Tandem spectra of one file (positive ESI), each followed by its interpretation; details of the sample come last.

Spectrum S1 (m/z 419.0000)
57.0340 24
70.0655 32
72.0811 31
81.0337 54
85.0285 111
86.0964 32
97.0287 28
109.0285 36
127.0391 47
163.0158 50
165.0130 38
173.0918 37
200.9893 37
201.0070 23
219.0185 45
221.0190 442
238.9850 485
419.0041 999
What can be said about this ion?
Formula candidates: C10H13KN4O10P+ 0.60. If right, neutral C10H13N4O10P, [M+K]+. Under C10H13KN4O10P+: main product ions: 221.0190 C9H5N2O5+, 200.9893 C4HN4O6+, 173.0918 C7H13N2O3+, 109.0285 C6H5O2+, 97.0287 C5H5O2+, 85.0285 C4H5O2+, 81.0337 C5H5O+, 72.0811 C4H10N+, 70.0655 C4H8N+, 57.0340 C3H5O+. Eluted at 2.2 min.

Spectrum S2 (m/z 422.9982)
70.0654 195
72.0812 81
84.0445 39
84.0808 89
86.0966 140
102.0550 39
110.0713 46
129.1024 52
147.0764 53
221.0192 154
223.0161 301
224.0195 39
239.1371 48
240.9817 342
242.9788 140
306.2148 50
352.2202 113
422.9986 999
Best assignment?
Small ions: 147.0764 C5H11N2O3+, 129.1024 C6H13N2O+, 110.0713 C5H8N3+, 102.0550 C4H8NO2+, 86.0966 C5H12N+, 84.0808 C5H10N+, 84.0445 C4H6NO+, 72.0812 C4H10N+, 70.0654 C4H8N+. Eluted at 2.2 min.

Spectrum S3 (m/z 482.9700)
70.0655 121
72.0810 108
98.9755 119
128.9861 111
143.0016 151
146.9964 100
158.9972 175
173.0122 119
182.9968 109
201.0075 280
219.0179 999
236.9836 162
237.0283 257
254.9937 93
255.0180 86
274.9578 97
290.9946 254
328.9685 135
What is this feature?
Likely metal adduct ion. Eluted at 2.2 min.

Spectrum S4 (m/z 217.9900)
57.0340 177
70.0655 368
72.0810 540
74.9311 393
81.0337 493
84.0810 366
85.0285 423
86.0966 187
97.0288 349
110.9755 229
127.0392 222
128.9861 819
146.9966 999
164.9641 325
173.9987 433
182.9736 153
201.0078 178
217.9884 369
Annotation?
Not annotated. Eluted at 2.2 min.

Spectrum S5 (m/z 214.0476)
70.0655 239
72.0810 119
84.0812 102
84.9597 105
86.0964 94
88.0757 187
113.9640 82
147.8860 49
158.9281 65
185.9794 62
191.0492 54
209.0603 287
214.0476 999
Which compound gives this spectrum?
Ion formula probably C10H9NNaO3+. This ion alone may not settle the call. Eluted at 2.2 min.

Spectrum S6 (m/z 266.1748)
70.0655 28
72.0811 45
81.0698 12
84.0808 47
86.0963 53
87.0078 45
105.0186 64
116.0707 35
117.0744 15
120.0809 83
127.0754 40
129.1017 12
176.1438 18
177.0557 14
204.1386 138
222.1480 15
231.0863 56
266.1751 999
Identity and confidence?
Ion C15H24NO3+, likely [M+H]+ of C15H23NO3; structure open. Eluted at 2.3 min.
Peak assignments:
70.0655 C4H8N+
72.0811 C4H10N+
81.0698 C6H9+
84.0808 C5H10N+
86.0963 C5H12N+
87.0078 C3H3O3+
116.0707 C5H10NO2+
120.0809 C8H10N+
127.0754 C7H11O2+
176.1438 C12H18N+ loss of C3H6O3
204.1386 C13H18NO+ loss of C2H6O2
222.1480 C13H20NO2+ loss of C2H4O
266.1751 precursor
Candidates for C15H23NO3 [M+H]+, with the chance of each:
oxprenolol, C=CCOc1ccccc1OCC(O)CNC(C)C, p=0.30
none of these, p=0.70

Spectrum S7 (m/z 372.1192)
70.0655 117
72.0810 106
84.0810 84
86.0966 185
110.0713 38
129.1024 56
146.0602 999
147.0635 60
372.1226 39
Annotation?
Formula candidates: C18H18N3O6+ 0.71. If right, neutral C18H17N3O6, [M+H]+. Under C18H18N3O6+: fragment formulas: 146.0602 C9H8NO+, 84.0810 C5H10N+, 72.0810 C4H10N+, 70.0655 C4H8N+. Eluted at 2.3 min.

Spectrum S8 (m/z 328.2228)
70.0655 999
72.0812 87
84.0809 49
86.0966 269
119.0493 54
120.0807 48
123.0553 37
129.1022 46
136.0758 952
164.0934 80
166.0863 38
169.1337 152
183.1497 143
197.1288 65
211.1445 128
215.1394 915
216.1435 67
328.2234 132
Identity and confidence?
Tentatively Ile-Pro-Val, CCC(C)C(N)C(=O)N1CCCC1C(=O)NC(C(=O)O)C(C)C or a related isomer (C16H29N3O4, [M+H]+). Eluted at 2.3 min.
Peak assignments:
70.0655 C4H8N+
72.0812 C4H10N+
84.0809 C5H10N+
86.0966 C5H12N+
119.0493 C8H7O+
120.0807 C8H10N+
129.1022 C6H13N2O+
136.0758 C8H10NO+
169.1337 C9H17N2O+
183.1497 C10H19N2O+
197.1288 C10H17N2O2+
211.1445 C11H19N2O2+
215.1394 C10H19N2O3+
328.2234 precursor

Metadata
Sample origin: Homo sapiens
Mass spectrometer: Q Exactive
Preparation in this study: Stool (about 30 mg) extracted; C18 reversed-phase LC-MS/MS, positive mode, Q Exactive; 5 µL injection.
Sample: material: feces; method: C18 reversed-phase, positive mode, Q Exactive; clinical group: inflammatory bowel disease
Project: SEED - Hyperbaric
